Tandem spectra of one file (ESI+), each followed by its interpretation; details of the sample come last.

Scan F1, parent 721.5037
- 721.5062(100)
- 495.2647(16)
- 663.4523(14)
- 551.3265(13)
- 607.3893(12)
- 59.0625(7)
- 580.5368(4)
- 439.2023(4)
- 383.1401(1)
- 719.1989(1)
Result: Ion formula probably C44H70N2O4P+. Another ion of the same compound would help confirm this. Estimated probability 0.84. Observed at 459 s.
Annotated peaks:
- 721.5062 C44H70N2O4P+ precursor
- 663.4523 C42H64O4P+
- 607.3893 C38H56O4P+
- 551.3265 C34H48O4P+
- 495.2647 C30H40O4P+
- 439.2023 C26H32O4P+

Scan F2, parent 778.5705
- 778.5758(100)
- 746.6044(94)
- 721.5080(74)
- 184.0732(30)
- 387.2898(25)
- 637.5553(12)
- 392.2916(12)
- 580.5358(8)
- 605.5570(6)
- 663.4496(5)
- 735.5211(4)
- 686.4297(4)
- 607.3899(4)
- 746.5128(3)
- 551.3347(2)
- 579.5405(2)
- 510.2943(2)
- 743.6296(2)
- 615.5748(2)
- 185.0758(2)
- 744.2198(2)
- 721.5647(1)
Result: Ion formula probably C45H81NO7P+. Estimated probability 0.56. Observed at 459 s.
Annotated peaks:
- 778.5758 C45H81NO7P+ precursor
- 721.5080 C41H72NO7P+•
- 637.5553 C43H73O3+
- 387.2898 C25H39O3+
- 184.0732 C5H15NO4P+

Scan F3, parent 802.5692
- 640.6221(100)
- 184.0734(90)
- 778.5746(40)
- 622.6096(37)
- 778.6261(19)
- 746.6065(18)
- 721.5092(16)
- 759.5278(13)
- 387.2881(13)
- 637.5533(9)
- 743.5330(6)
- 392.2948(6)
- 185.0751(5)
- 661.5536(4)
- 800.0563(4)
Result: Ion formula probably C45H82NNaO7P+. Class: Glycerophospholipids. Another ion of the same compound would help confirm this. Estimated probability 0.86. Observed at 459 s.
Annotated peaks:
- 759.5278 C43H77NaO7P+
- 721.5092 C40H75NaO7P+
- 622.6096 C40H80NO3+
- 392.2948 C27H38NO+

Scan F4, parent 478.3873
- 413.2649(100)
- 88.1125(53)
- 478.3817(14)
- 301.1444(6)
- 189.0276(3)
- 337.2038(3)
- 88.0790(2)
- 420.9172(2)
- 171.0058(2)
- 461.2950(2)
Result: Ion formula probably C29H52NO4+. A better scan would help confirm this. Some main peaks are unassigned, so the spectrum may be mixed. Observed at 461 s.

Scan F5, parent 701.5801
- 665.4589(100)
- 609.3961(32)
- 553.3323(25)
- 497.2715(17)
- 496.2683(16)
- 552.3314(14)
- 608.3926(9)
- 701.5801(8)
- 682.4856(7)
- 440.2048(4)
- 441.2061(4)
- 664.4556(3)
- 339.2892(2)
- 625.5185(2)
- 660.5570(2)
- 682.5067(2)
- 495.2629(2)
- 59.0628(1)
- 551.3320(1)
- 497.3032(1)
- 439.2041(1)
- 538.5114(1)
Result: The ion is C43H77N2O5+. Another ion of the same compound would help confirm this. Some main peaks are unassigned, so the spectrum may be mixed. Observed at 461 s.

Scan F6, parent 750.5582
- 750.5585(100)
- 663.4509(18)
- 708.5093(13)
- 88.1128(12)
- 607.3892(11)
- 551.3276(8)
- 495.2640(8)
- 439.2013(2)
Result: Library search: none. No confident formula. Mass differences fit C3H6 to 708.5093. Small ions: 88.1128 C5H14N+. Observed at 462 s.

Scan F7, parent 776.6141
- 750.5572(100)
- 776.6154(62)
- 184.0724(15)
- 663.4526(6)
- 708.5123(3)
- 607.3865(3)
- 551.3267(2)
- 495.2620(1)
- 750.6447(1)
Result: Ion formula probably C43H87NO8P+. Some main peaks are unassigned, so the spectrum may be mixed. Observed at 462 s.

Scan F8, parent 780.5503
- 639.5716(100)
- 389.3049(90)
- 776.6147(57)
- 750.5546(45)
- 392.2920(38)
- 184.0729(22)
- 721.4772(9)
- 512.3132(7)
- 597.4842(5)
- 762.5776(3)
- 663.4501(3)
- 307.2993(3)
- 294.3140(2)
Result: Likely the lipid PC 34:2 (C42H80NO8P, [M+Na]+). Another ion of the same compound would help confirm this. Estimated probability 0.83. Observed at 462 s.
Annotated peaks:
- 721.4772 C39H71NaO8P+

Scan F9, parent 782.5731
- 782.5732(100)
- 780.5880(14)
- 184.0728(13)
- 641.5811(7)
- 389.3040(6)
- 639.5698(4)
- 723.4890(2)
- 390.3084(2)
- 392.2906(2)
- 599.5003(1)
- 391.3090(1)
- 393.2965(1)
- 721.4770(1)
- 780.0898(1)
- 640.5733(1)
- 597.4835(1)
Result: The ion is C44H81NO8P+. Class: Glycerophospholipids. Estimated probability 0.91. Observed at 462 s.
Annotated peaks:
- 782.5732 C44H81NO8P+ precursor
- 723.4890 C41H72O8P+
- 639.5698 C43H75O3+
- 599.5003 C39H67O4+
- 392.2906 C20H43NO4P+
- 389.3040 C25H41O3+
- 184.0728 C5H15NO4P+

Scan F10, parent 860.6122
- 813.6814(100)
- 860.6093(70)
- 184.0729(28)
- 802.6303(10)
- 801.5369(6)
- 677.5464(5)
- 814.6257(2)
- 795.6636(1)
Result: Ion formula probably C50H87NO8P+. Observed at 463 s.

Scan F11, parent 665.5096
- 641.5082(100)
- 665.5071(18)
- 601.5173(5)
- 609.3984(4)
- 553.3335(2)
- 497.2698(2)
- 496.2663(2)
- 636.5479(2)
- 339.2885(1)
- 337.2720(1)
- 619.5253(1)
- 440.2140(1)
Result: The ion is C41H70NaO5+. Another ion of the same compound would help confirm this. Observed at 464 s.

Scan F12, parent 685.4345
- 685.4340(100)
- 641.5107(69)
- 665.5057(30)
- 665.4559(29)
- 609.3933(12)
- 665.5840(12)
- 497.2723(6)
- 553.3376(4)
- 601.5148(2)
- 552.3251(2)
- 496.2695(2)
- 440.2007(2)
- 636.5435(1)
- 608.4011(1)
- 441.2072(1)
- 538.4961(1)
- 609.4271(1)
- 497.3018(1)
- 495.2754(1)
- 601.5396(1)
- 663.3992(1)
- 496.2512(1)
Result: The ion is C42H63NaO4P+. A better scan would help confirm this. Some main peaks are unassigned, so the spectrum may be mixed. Observed at 464 s.

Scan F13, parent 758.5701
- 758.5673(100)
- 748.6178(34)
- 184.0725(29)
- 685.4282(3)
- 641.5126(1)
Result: The ion is C42H81NO8P+. Observed at 464 s.

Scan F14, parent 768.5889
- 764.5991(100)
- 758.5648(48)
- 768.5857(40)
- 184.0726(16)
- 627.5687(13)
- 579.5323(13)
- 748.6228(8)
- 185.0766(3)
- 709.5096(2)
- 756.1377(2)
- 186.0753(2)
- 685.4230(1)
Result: Ion formula probably C44H83NO7P+. Some main peaks are unassigned, so the spectrum may be mixed. Observed at 464 s.

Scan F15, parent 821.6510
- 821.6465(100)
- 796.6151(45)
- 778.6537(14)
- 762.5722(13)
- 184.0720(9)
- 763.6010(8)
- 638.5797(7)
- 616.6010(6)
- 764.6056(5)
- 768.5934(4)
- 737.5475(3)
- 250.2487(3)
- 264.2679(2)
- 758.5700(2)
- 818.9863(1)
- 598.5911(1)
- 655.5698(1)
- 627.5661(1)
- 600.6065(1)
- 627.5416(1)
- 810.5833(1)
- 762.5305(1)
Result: The ion is C46H91N2NaO6P+. A better scan would help confirm this. Observed at 465 s.

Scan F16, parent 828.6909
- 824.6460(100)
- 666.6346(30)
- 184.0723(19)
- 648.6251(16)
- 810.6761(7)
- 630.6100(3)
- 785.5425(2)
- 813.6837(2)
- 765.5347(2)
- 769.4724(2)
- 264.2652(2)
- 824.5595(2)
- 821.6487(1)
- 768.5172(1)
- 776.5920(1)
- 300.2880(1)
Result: Ion formula probably C48H94NO9+. Observed at 465 s.

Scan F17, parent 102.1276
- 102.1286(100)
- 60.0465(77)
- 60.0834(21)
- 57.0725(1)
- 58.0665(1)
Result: Ion formula probably C6H16N+. Observed at 466 s.

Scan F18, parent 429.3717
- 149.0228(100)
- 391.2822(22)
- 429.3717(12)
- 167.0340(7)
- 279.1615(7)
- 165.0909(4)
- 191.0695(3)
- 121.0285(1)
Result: Ion formula probably C29H49O2+. A better scan would help confirm this. Some main peaks are unassigned, so the spectrum may be mixed. Observed at 466 s.

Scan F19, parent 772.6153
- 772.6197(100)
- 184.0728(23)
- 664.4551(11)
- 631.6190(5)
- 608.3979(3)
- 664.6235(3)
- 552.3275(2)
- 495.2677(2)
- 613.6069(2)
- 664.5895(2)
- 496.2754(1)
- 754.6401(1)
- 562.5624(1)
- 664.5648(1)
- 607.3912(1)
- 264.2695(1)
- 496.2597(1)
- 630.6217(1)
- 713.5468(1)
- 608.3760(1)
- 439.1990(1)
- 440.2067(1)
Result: A weak lead: PC O-36:2, C44H86NO7P, [M+H]+. A better scan would help confirm this. Estimated probability 0.63. Observed at 467 s.
Annotated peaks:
- 772.6197 C44H87NO7P+ precursor
- 664.6235 C42H82NO4+
- 184.0728 C5H15NO4P+

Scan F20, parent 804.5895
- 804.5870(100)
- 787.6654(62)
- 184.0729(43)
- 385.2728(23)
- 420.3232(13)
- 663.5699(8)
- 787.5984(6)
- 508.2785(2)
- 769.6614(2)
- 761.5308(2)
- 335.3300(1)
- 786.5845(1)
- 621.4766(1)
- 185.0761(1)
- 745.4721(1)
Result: The ion is C47H83NO7P+. Class: Glycerophospholipids. Estimated probability 0.94. Observed at 469 s.
Annotated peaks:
- 804.5870 C47H83NO7P+ precursor
- 663.5699 C45H75O3+
- 184.0729 C5H15NO4P+

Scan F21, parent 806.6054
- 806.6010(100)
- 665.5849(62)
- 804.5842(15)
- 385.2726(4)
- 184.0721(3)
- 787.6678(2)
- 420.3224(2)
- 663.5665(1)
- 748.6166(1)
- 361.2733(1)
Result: Ion formula probably C47H85NO7P+. A better scan would help confirm this. Estimated probability 0.70. Observed at 469 s.
Annotated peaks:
- 806.6010 C47H85NO7P+ precursor
- 665.5849 C45H77O3+
- 184.0721 C5H15NO4P+

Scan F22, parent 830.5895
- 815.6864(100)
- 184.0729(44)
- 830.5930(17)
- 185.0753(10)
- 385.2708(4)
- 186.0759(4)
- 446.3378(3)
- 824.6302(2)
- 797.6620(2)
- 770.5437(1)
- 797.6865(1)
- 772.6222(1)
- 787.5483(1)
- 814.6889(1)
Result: Ion formula probably C45H85NO10P+. Some main peaks are unassigned, so the spectrum may be mixed. Observed at 470 s.

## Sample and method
Source: Mus musculus
Time: 10 months
Material: plasma
Treatment: maternal Western high-fat diet, no BPA
Study: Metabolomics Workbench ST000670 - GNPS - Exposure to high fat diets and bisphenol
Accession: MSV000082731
